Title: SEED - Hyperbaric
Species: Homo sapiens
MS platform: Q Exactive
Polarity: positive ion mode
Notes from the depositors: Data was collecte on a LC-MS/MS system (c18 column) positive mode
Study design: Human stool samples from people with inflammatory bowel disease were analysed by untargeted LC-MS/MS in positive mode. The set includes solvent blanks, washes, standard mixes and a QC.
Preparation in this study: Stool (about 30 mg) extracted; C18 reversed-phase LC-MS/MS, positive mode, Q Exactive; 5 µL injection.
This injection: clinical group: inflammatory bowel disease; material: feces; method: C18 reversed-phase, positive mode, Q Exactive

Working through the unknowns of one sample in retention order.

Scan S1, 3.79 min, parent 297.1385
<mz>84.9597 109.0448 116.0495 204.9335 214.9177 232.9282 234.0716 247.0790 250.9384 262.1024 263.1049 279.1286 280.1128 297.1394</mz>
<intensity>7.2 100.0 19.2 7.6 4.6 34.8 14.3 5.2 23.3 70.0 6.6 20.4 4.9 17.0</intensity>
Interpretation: [M+H]+ of C18H17FN2O; best candidate, uncertain: Didesmethyl-citalopram, N#Cc1ccc2c(c1)COC2(CCCN)c1ccc(F)cc1. Confidence 0.66.
Peaks: 297.1394 = precursor; 280.1128 = C18H15FNO+; 279.1286 = C18H16FN2+; 262.1024 = C18H13FN+; 234.0716 = C16H9FN+; 116.0495 = C8H6N+; 109.0448 = C7H6F+
Possible structures for C18H17FN2O [M+H]+ (probability): 0.66 Didesmethyl-citalopram, N#Cc1ccc2c(c1)COC2(CCCN)c1ccc(F)cc1; 0.12 [C-]#[N+]c1ccc2c(c1)COC2(CCCN)c1ccc(F)cc1; 0.22 other

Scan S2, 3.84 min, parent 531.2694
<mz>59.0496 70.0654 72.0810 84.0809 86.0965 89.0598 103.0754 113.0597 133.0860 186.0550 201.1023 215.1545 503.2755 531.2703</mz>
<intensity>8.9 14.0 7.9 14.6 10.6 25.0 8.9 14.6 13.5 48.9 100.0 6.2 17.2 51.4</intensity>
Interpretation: Tentative composition C23H44N2NaO8S+. This ion alone may not settle the call. Confidence 0.65.
Peaks: 531.2703 = precursor; 503.2755 = C22H44N2NaO7S+; 215.1545 = C14H19N2+; 133.0860 = C6H13O3+; 113.0597 = C6H9O2+; 103.0754 = C5H11O2+; 89.0598 = C4H9O2+; 86.0965 = C5H12N+; 84.0809 = C5H10N+; 72.0810 = C4H10N+; 70.0654 = C4H8N+; 59.0496 = C3H7O+

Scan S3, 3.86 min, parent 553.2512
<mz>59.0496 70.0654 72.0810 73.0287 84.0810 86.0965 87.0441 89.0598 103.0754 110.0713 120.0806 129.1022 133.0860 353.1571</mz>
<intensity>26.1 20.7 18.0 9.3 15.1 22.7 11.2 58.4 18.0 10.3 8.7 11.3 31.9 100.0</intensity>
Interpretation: Small ions: 133.0860 C6H13O3+, 129.1022 C6H13N2O+, 120.0806 C8H10N+, 110.0713 C5H8N3+, 103.0754 C5H11O2+, 89.0598 C4H9O2+, 87.0441 C4H7O2+, 86.0965 C5H12N+, 84.0810 C5H10N+, 73.0287 C3H5O2+, 72.0810 C4H10N+, 70.0654 C4H8N+, 59.0496 C3H7O+. Commonly read as 133.0860 (polyethylene glycol unit), 89.0598 (polyethylene glycol unit), 86.0965 (leucine or isoleucine immonium), though other structures fit. No formula scored well. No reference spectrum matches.

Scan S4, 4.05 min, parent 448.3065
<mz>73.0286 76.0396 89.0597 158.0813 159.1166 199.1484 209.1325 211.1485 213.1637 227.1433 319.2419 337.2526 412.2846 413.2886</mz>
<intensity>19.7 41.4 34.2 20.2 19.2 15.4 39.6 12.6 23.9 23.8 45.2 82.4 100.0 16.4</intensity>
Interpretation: [M+H-H2O]+ of C26H43NO6; probably glycocholic acid, CC(CCC(=O)NCC(=O)O)C1CCC2C3C(O)CC4CC(O)CCC4(C)C3CC(O)C12C or a near isomer. Confidence 0.89.
Peaks: 412.2846 = C26H38NO3+; 337.2526 = C24H33O+; 319.2419 = C24H31+; 227.1433 = C16H19O+; 213.1637 = C16H21+; 211.1485 = C16H19+; 209.1325 = C16H17+; 199.1484 = C15H19+; 159.1166 = C12H15+; 158.0813 = C7H12NO3+; 76.0396 = C2H6NO2+; 73.0286 = C3H5O2+
Possible structures for C26H43NO6 [M+H-H2O]+ (probability): 0.30 glycocholic acid, CC(CCC(=O)NCC(=O)O)C1CCC2C3C(O)CC4CC(O)CCC4(C)C3CC(O)C12C; 0.04 CC(CCC(=O)NCC(=O)O)C1CCC2C3(O)CCC4CC(O)CCC4(C)C3CC(O)C12C; 0.04 glycohyocholic acid, CC(CCC(=O)NCC(=O)O)C1CCC2C3C(O)C(O)C4CC(O)CCC4(C)C3CCC12C; 0.62 other

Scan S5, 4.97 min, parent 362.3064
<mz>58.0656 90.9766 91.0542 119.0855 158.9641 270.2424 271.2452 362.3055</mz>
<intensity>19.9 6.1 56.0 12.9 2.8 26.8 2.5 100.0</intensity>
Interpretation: [M]+ of C23H40NO2; a weak lead is C[N+](C)(CCCCCCCCCCCCCC(=O)O)Cc1ccccc1 or something close to it. Confidence 0.68.
Peaks: 362.3055 = precursor; 270.2424 = C16H32NO2+; 119.0855 = C9H11+; 91.0542 = C7H7+; 58.0656 = C3H8N+
Possible structures for C23H40NO2 [M]+ (probability): 0.68 C[N+](C)(CCCCCCCCCCCCCC(=O)O)Cc1ccccc1; 0.32 other

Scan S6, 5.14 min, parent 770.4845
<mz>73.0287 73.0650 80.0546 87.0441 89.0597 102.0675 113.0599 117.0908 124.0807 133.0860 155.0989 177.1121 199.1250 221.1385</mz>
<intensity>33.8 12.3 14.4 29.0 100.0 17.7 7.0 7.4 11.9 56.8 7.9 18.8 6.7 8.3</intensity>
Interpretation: Small ions: 133.0860 C6H13O3+, 113.0599 C6H9O2+, 89.0597 C4H9O2+, 87.0441 C4H7O2+, 73.0650 C4H9O+, 73.0287 C3H5O2+. Commonly read as 133.0860 (polyethylene glycol unit), 89.0597 (polyethylene glycol unit), though other structures fit. No formula scored well. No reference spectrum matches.

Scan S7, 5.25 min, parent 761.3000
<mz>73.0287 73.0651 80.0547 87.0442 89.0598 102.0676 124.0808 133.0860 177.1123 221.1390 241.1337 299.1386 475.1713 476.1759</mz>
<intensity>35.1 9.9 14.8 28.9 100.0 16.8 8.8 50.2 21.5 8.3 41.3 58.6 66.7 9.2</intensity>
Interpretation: Small ions: 133.0860 C6H13O3+, 89.0598 C4H9O2+, 87.0442 C4H7O2+, 73.0651 C4H9O+, 73.0287 C3H5O2+. Commonly read as 133.0860 (polyethylene glycol unit), 89.0598 (polyethylene glycol unit), though other structures fit. No formula scored well. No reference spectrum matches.

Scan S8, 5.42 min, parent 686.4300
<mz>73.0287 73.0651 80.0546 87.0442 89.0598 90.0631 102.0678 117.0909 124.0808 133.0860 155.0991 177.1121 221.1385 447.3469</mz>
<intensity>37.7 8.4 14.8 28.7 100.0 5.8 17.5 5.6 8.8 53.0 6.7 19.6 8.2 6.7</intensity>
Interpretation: Small ions: 133.0860 C6H13O3+, 117.0909 C6H13O2+, 89.0598 C4H9O2+, 87.0442 C4H7O2+, 73.0651 C4H9O+, 73.0287 C3H5O2+. Commonly read as 133.0860 (polyethylene glycol unit), 89.0598 (polyethylene glycol unit), though other structures fit. No formula scored well. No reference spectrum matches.

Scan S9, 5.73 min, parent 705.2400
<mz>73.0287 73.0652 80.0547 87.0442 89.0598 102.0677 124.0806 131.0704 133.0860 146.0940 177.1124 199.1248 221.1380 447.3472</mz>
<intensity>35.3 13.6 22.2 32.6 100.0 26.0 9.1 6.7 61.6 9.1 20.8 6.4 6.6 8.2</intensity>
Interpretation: Small ions: 133.0860 C6H13O3+, 131.0704 C6H11O3+, 89.0598 C4H9O2+, 87.0442 C4H7O2+, 73.0652 C4H9O+, 73.0287 C3H5O2+. Commonly read as 133.0860 (polyethylene glycol unit), 89.0598 (polyethylene glycol unit), though other structures fit. No formula scored well. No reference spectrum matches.

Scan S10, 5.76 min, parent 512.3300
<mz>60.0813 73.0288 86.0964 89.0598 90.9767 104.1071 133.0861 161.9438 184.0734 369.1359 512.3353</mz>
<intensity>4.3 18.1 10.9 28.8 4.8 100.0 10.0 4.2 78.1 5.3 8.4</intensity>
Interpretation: Small ions: 133.0861 C6H13O3+, 104.1071 C5H14NO+, 89.0598 C4H9O2+, 86.0964 C5H12N+, 73.0288 C3H5O2+. Commonly read as 104.1071 (choline), 89.0598 (polyethylene glycol unit), though other structures fit. No formula scored well. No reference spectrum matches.

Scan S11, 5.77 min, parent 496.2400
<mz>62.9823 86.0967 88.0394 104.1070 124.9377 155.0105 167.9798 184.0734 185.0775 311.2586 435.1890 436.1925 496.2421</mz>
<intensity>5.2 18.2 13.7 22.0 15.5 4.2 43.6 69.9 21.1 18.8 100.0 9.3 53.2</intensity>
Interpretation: Small ions: 104.1070 C5H14NO+, 88.0394 C3H6NO2+, 86.0967 C5H12N+. Commonly read as 104.1070 (choline), though other structures fit. No formula scored well. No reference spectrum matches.

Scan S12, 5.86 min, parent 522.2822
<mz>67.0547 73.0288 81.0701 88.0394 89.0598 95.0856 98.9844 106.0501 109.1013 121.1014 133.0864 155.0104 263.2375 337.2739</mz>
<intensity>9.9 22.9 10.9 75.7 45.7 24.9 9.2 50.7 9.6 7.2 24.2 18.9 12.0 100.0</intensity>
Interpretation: Tentatively the lipid LPS 18:2 (C24H44NO9P, [M+H]+). Confidence 0.62.
Peaks: 337.2739 = C21H37O3+; 263.2375 = C18H31O+; 155.0104 = C3H8O5P+; 133.0864 = C6H13O3+; 121.1014 = C9H13+; 109.1013 = C8H13+; 106.0501 = C3H8NO3+; 98.9844 = H4O4P+; 95.0856 = C7H11+; 89.0598 = C4H9O2+; 88.0394 = C3H6NO2+; 81.0701 = C6H9+; 73.0288 = C3H5O2+; 67.0547 = C5H7+

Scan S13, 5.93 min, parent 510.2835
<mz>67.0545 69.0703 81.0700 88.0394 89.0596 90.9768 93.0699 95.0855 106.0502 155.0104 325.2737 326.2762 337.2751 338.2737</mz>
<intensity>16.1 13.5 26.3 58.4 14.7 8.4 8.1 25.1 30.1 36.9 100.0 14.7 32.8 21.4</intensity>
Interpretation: Tentatively the lipid LPS 17:1 (C23H44NO9P, [M+H]+). Confidence 0.69.
Peaks: 337.2751 = C21H37O3+; 325.2737 = C20H37O3+; 155.0104 = C3H8O5P+; 106.0502 = C3H8NO3+; 95.0855 = C7H11+; 93.0699 = C7H9+; 89.0596 = C4H9O2+; 88.0394 = C3H6NO2+; 81.0700 = C6H9+; 69.0703 = C5H9+; 67.0545 = C5H7+

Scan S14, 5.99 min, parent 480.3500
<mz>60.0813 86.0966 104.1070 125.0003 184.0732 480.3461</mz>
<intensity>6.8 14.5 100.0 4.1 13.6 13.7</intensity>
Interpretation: Small ions: 104.1070 C5H14NO+, 86.0966 C5H12N+, 60.0813 C3H10N+. Commonly read as 104.1070 (choline), though other structures fit. No formula scored well. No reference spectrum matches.

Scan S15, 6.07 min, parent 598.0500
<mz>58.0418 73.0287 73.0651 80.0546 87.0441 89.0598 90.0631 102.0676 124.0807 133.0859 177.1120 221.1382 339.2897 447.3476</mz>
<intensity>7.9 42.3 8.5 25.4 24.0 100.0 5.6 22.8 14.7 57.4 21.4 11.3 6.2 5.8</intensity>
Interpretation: Small ions: 133.0859 C6H13O3+, 89.0598 C4H9O2+, 87.0441 C4H7O2+, 73.0651 C4H9O+, 73.0287 C3H5O2+. Commonly read as 133.0859 (polyethylene glycol unit), 89.0598 (polyethylene glycol unit), though other structures fit. No formula scored well. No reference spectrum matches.
